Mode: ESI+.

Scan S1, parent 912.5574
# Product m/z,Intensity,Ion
86.097,6.9,C5H12N+
104.108,6.2,
166.070,6.7,
184.073,100.0,
185.072,10.8,
566.377,5.3,
574.376,5.4,C33H52NO7+
581.090,5.5,
609.165,5.9,
896.603,7.7,
898.528,5.6,
908.514,9.6,
910.564,14.1,
912.552,11.2,C48H83NO13P+ (precursor)
Interpretation: Ion formula probably C48H83NO13P+. (p = 0.58). Eluted at 8.7 min.

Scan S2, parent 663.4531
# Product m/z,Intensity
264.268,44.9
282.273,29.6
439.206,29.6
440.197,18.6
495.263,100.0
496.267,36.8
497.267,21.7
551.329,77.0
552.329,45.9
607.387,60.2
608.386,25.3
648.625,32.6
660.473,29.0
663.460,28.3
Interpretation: [M+H]+ of C42H63O4P; best candidate, uncertain: Tris(2,4-di-tert-butylphenyl)phosphate, CC(C)(C)c1ccc(OP(=O)(Oc2ccc(C(C)(C)C)cc2C(C)(C)C)Oc2ccc(C(C)(C)C)cc2C(C)(C)C)c(C(C)(C)C)c1. Some main peaks are unassigned, so the spectrum may be mixed. Eluted at 9.6 min.

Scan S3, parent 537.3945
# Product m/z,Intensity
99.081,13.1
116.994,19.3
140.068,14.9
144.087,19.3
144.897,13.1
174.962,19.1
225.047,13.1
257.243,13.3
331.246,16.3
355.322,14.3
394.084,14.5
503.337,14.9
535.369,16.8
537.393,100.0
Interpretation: Ion formula probably C35H53O4+. A better scan would help confirm this. Some main peaks are unassigned, so the spectrum may be mixed. Eluted at 9.0 min.

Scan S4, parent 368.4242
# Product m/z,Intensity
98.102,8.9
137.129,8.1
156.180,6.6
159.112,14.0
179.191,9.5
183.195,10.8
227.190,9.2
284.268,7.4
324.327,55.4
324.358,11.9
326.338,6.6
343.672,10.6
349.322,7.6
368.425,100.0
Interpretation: Ion formula probably C25H54N+. A better scan would help confirm this. Some main peaks are unassigned, so the spectrum may be mixed. Eluted at 9.6 min.

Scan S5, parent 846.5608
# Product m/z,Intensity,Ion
87.047,6.6,
98.984,8.9,H4O4P+
159.117,7.4,C12H15+
177.122,8.1,
184.073,100.0,
185.074,11.7,
524.422,8.0,C31H59NO3P+
525.379,7.7,
585.486,6.3,C38H65O4+
639.507,5.9,
828.550,6.7,C48H79NO8P+ (H2O lost)
829.532,10.1,
843.591,6.4,
844.537,11.2,
Interpretation: Likely the lipid PC 40:8;O (C48H80NO9P, [M+H]+). (p = 0.74). Eluted at 9.3 min.

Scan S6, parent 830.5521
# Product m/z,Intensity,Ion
105.062,4.5,
175.070,4.5,
184.074,100.0,
186.079,4.9,
218.202,4.8,
299.135,4.6,
307.154,6.3,C17H23O5+
333.200,4.8,
478.333,4.8,
496.340,7.6,C24H51NO7P+
812.553,5.9,
813.553,5.0,
828.534,15.4,
830.546,10.8,C44H81NO11P+ (precursor)
Interpretation: Likely the lipid PC 36:4;O3 (C44H80NO11P, [M+H]+). (p = 0.74). Eluted at 8.8 min.

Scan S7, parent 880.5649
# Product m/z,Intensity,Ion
86.098,5.9,
153.912,5.4,
169.101,6.1,C13H13+
184.072,100.0,
185.077,5.8,
186.079,6.7,
377.279,6.4,
679.260,5.7,
753.935,6.7,
836.593,5.5,
861.468,6.7,
862.549,6.1,
878.548,9.0,
880.571,22.1,C48H83NO11P+ (precursor)
Interpretation: Ion formula probably C48H83NO11P+. (p = 0.57). Eluted at 9.4 min.

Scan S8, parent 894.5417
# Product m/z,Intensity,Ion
62.055,5.4,
184.074,100.0,
185.078,5.8,
448.341,7.6,
522.436,5.3,C28H60NO7+
709.476,7.1,C38H71NaO8P+
831.437,5.4,
833.449,10.0,
850.499,5.8,
878.551,11.5,
880.571,8.0,
890.566,6.1,
892.558,11.3,
894.537,9.2,C46H82NNaO12P+ (precursor)
Interpretation: Ion formula probably C46H82NNaO12P+. Another ion of the same compound would help confirm this. (p = 0.87). Eluted at 8.3 min.

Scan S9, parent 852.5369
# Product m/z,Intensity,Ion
83.087,5.7,
102.860,6.6,
104.107,10.3,C5H14NO+
125.000,9.7,C2H6O4P+
140.907,6.3,
184.073,100.0,
185.075,14.9,
186.077,5.8,
200.087,5.5,
324.913,6.2,
808.003,7.3,
836.564,7.4,
850.539,9.1,
852.531,15.2,C46H79NO11P+ (precursor)
Interpretation: C46H79NO11P+; most likely C46H78NO11P as [M+H]+. No structure assigned. Likely class: Glycerophospholipids. (p = 0.81). Eluted at 9.3 min.
Ranked candidates for C46H78NO11P [M+H]+: CCC=CCC=CCC=CCC=CCCCCC(=O)OC(COC(=O)CCCC=CCC1C(O)CC(O)C1C=CC(O)CCCCC)COP(=O)([O-])OCC[N+](C)(C)C 0.14 | CCCCCC=CCC=CCC=CCC=CCCCC(=O)OCC(COP(=O)([O-])OCC[N+](C)(C)C)OC(=O)CC=CCC1C(O)CC(O)C1C=CC(O)CCCCC 0.05 | CCCCCC=CCC=CCC=CCC=CCCCC(=O)OC(COC(=O)CC=CCC1C(O)CC(O)C1C=CC(O)CCCCC)COP(=O)([O-])OCC[N+](C)(C)C 0.03 | CCC=CCC=CCC=CCC=CCCCCC(=O)OCC(COP(=O)([O-])OCC[N+](C)(C)C)OC(=O)CCCC=CCC1C(O)CC(O)C1C=CC(O)CCCCC 0.03 | CCC=CCC=CCC=CCC=CCCCCCCC(=O)OCC(COP(=O)([O-])OCC[N+](C)(C)C)OC(=O)CC=CCC1C(O)CC(O)C1C=CC(O)CCCCC 0.03 | something else 0.72

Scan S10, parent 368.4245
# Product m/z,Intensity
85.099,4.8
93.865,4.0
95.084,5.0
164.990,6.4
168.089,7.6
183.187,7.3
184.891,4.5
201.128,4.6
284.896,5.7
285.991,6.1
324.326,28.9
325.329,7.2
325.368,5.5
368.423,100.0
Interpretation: Ion formula probably C25H54N+. A better scan would help confirm this. Eluted at 10.1 min.

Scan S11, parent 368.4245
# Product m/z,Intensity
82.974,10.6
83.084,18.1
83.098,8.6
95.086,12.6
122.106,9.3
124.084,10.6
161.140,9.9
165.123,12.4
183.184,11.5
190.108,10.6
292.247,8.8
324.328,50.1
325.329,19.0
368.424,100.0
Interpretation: Ion formula probably C25H54N+. Eluted at 9.1 min.

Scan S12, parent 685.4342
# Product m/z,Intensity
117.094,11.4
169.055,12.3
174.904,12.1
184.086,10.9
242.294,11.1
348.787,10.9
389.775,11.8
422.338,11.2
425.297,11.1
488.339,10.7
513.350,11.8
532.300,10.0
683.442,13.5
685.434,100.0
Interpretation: Ion formula probably C42H63NaO4P+. Another ion of the same compound would help confirm this. Eluted at 10.2 min.

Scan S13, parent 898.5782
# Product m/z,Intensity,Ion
104.104,6.9,
124.999,10.1,
184.074,100.0,
185.084,13.3,C12H11NO+•
259.204,6.8,C18H27O+
260.075,6.8,
273.217,7.6,
506.265,7.4,C27H41NO6P+
639.498,6.8,
713.496,6.7,
714.531,6.8,
827.446,6.7,
880.549,9.9,
880.593,9.0,
Interpretation: C48H85NO12P+; most likely C48H84NO12P as [M+H]+. No structure assigned. (p = 0.74). Eluted at 9.3 min.

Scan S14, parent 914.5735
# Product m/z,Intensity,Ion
104.110,11.0,
155.012,10.2,
184.074,100.0,
185.078,26.5,
321.160,10.2,C18H26O3P+
341.305,13.4,C21H41O3+
525.361,12.0,
556.401,11.0,C34H54NO5+
657.506,20.2,
686.470,10.7,
852.530,13.0,
894.553,13.1,
912.564,15.0,
914.564,37.5,
Interpretation: C48H85NO13P+; most likely C48H84NO13P as [M+H]+. No structure assigned. (p = 0.74). Eluted at 8.8 min.
Ranked candidates for C48H84NO13P [M+H]+: CCCCCc1oc(CCCCCCCCC(=O)OC(COC(=O)CCCC=CCC2C(O)CC(O)OC2C=CC(O)CCCCC)COP(=O)([O-])OCC[N+](C)(C)C)c(C)c1C 0.07 | CCCCCc1oc(CCCCCCCCC(=O)OCC(COP(=O)([O-])OCC[N+](C)(C)C)OC(=O)CCCC=CCC2C(O)CC(O)OC2C=CC(O)CCCCC)c(C)c1C 0.05 | CCCCCC(O)C=CC1OC(O)CC(O)C1CC=CCCCC(=O)OC(COC(=O)CCCCCCCCCCc1oc(CCC)c(C)c1C)COP(=O)([O-])OCC[N+](C)(C)C 0.04 | CCCCCC(O)C=CC1OC(O)CC(O)C1CC=CCCCC(=O)OCC(COP(=O)([O-])OCC[N+](C)(C)C)OC(=O)CCCCCCCCCCc1oc(CCC)c(C)c1C 0.04 | something else 0.80

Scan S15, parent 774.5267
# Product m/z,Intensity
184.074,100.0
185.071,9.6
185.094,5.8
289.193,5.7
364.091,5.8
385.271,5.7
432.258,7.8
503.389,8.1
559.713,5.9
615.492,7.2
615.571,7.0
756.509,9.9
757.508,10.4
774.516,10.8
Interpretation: Ion formula probably C41H77NO10P+. Eluted at 8.9 min.

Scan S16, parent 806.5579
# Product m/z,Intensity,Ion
91.053,7.2,C7H7+
104.114,7.6,
122.060,6.7,
153.132,6.7,
184.074,100.0,
184.891,7.1,
184.915,7.7,
185.076,12.0,
283.281,7.0,
313.267,6.7,
372.272,6.9,C20H38NO5+
632.253,11.4,
791.431,8.3,
806.568,14.6,
Interpretation: Ion formula probably C42H81NO11P+. A better scan would help confirm this. (p = 0.78). Eluted at 8.8 min.

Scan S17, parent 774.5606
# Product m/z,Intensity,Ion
113.135,11.6,
118.113,11.4,
161.888,10.5,
175.136,15.9,C12H17N+•
184.074,100.0,
186.117,14.5,
207.066,12.3,C11H11O4+
233.178,11.9,C15H23NO+•
306.321,12.1,
307.770,13.1,
385.283,11.7,
400.724,12.3,
579.466,12.1,
756.547,21.7,
Interpretation: Ion formula probably C42H81NO9P+. A better scan would help confirm this. (p = 0.81). Eluted at 10.0 min.

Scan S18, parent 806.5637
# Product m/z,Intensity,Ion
157.100,7.7,
162.049,7.8,
166.085,7.9,
184.073,100.0,
185.074,14.8,
198.972,7.6,
293.209,7.4,
346.796,8.2,
519.404,7.7,C32H55O5+
610.385,13.2,C33H57NO7P+
648.505,9.1,
726.504,7.4,C40H73NO8P+ (C6H8 lost)
773.534,10.2,C45H76NO7P+•
806.562,14.0,C46H81NO8P+ (precursor)
Interpretation: Tentatively the lipid PC 38:6 (C46H80NO8P, [M+H]+). A better scan would help confirm this. (p = 0.65). Eluted at 9.3 min.

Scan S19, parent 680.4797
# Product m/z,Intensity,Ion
87.045,13.2,
439.197,17.0,
495.266,56.8,C30H40O4P+
495.332,10.0,
496.267,22.7,
515.678,9.6,
551.325,87.8,C34H48O4P+
552.331,37.7,
607.389,100.0,C38H56O4P+ (C4H11N lost)
608.189,9.8,
608.396,38.2,C38H57O4P+•
663.451,47.6,C42H64O4P+ (NH3 lost)
664.456,40.7,
677.405,20.3,
Interpretation: Likely Tris(2,4-di-tert-butylphenyl)phosphate, CC(C)(C)c1ccc(OP(=O)(Oc2ccc(C(C)(C)C)cc2C(C)(C)C)Oc2ccc(C(C)(C)C)cc2C(C)(C)C)c(C(C)(C)C)c1 (C42H63O4P, [M+NH4]+). Likely class: Organic phosphoric acids and derivatives. (p = 0.80). Eluted at 9.7 min.
Ranked candidates for C42H63O4P [M+NH4]+: Tris(2,4-di-tert-butylphenyl)phosphate, CC(C)(C)c1ccc(OP(=O)(Oc2ccc(C(C)(C)C)cc2C(C)(C)C)Oc2ccc(C(C)(C)C)cc2C(C)(C)C)c(C(C)(C)C)c1 0.80 | something else 0.20

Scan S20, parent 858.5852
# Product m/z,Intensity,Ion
149.824,7.9,
184.074,100.0,
185.076,10.3,
215.141,7.8,
218.125,7.0,
506.365,6.9,
524.356,7.1,
801.470,8.9,
839.559,7.2,
840.495,9.1,
840.572,7.1,C46H83NO10P+ (H2O lost)
854.541,7.2,
856.565,13.3,
858.581,12.4,C46H85NO11P+ (precursor)
Interpretation: C46H85NO11P+; most likely C46H84NO11P as [M+H]+. No structure assigned. Likely class: Glycerophospholipids. (p = 0.79). Eluted at 9.6 min.

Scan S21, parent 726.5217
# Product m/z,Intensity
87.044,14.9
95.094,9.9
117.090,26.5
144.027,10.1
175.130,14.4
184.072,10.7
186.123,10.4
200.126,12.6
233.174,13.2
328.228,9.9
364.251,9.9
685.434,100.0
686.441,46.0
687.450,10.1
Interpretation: By mass alone: 87.044 C4H7O2+. Eluted at 9.5 min.

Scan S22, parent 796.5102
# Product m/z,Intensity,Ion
117.074,9.0,
119.044,11.3,
135.114,9.2,
151.119,9.9,
184.074,100.0,
185.079,15.4,
197.134,9.3,
279.138,9.3,C19H19O2+
614.461,10.9,
625.533,9.5,
699.385,9.9,
760.462,10.9,
776.491,8.9,
793.485,12.5,
Interpretation: Tentatively the lipid PS 37:5 (C43H74NO10P, [M+H]+). A better scan would help confirm this. (p = 0.54). Eluted at 8.3 min.

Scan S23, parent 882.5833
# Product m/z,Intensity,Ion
120.085,4.2,
175.033,5.0,
184.075,100.0,
186.080,4.4,
427.333,3.9,
458.176,4.0,
587.563,4.5,C36H75O5+
646.503,4.3,C39H68NO6+
844.564,4.6,
864.589,8.2,
865.569,4.7,
879.618,4.1,
880.573,16.1,
882.588,12.7,C48H85NO11P+ (precursor)
Interpretation: C48H85NO11P+; most likely C48H84NO11P as [M+H]+. No structure assigned. Likely class: Glycerophospholipids. (p = 0.74). Eluted at 9.4 min.
Ranked candidates for C48H84NO11P [M+H]+: PC(PGF2alpha/20:3(5Z,8Z,11Z)), CCCCCCCCC=CCC=CCC=CCCCC(=O)OC(COC(=O)CCCC=CCC1C(O)CC(O)C1C=CC(O)CCCCC)COP(=O)([O-])OCC[N+](C)(C)C 0.06 | something else 0.94

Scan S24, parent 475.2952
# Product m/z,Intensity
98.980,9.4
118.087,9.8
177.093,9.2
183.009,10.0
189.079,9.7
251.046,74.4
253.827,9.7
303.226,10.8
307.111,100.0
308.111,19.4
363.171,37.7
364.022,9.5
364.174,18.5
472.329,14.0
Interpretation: Ion formula C28H44O4P+; adduct and structure open. A better scan would help confirm this. Eluted at 8.7 min.

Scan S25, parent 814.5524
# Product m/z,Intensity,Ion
98.986,4.2,
123.123,3.8,
125.000,5.6,C2H6O4P+
166.067,4.6,
184.073,100.0,
185.078,10.5,
207.992,6.5,
339.278,3.9,
369.172,3.8,
653.478,10.2,
795.488,4.5,
797.549,4.1,
812.503,5.4,
814.544,7.1,
Interpretation: Likely the lipid PC 36:4;O2 (C44H80NO10P, [M+H]+). A better scan would help confirm this. (p = 0.80). Eluted at 8.6 min.

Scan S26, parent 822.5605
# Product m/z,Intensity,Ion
105.072,6.6,
184.075,100.0,
185.073,12.6,
187.114,6.7,
204.071,6.4,
226.825,6.3,
310.889,8.3,
374.970,7.7,
474.007,6.2,
480.290,6.0,C26H43NO5P+
685.438,9.2,
742.490,7.3,
761.481,6.2,
820.541,11.7,
Interpretation: C46H81NO9P+; most likely C46H80NO9P as [M+H]+. No structure assigned. (p = 0.74). Eluted at 10.0 min.

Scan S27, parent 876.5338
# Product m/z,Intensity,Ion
184.073,100.0,
185.078,7.7,
199.098,3.4,
425.330,3.5,
572.282,3.5,
691.455,5.9,
693.472,8.4,
696.476,4.5,C42H67NO5P+
815.446,9.7,
817.464,12.3,C45H70O11P+ (C3H9N lost)
819.483,4.4,C45H72O11P+ (C3H7N lost)
872.539,5.2,
874.513,7.9,
876.531,10.9,C48H79NO11P+ (precursor)
Interpretation: Tentatively the lipid PC 40:9;O3 (C48H78NO11P, [M+H]+). A better scan would help confirm this. (p = 0.63). Eluted at 8.6 min.

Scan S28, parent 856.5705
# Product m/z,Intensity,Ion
102.100,6.7,
184.073,100.0,
184.098,7.3,
185.076,16.6,
206.135,7.9,
218.951,6.9,
239.231,6.6,
375.212,6.5,
395.316,7.0,C24H43O4+
662.434,7.5,
837.540,7.4,
853.574,11.3,
854.537,8.6,
856.573,16.7,C46H83NO11P+ (precursor)
Interpretation: Tentatively the lipid PC 38:5;O3 (C46H82NO11P, [M+H]+). (p = 0.57). Eluted at 9.7 min.

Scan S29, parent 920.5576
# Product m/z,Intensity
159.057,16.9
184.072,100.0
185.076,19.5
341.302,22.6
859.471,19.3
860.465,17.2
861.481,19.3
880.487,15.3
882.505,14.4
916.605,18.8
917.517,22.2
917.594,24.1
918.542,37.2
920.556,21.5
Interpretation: Ion formula probably C48H84NNaO12P+. Another ion of the same compound would help confirm this. Eluted at 8.3 min.

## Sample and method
Organism or sample type: Mus musculus
Instrument: maXis
Sample: sex: female; method: extraction ethanol-water (9:1); C18 positive ESI; extract: ethanol-water (9:1); health: healthy; genotype: specific pathogen free
Dataset: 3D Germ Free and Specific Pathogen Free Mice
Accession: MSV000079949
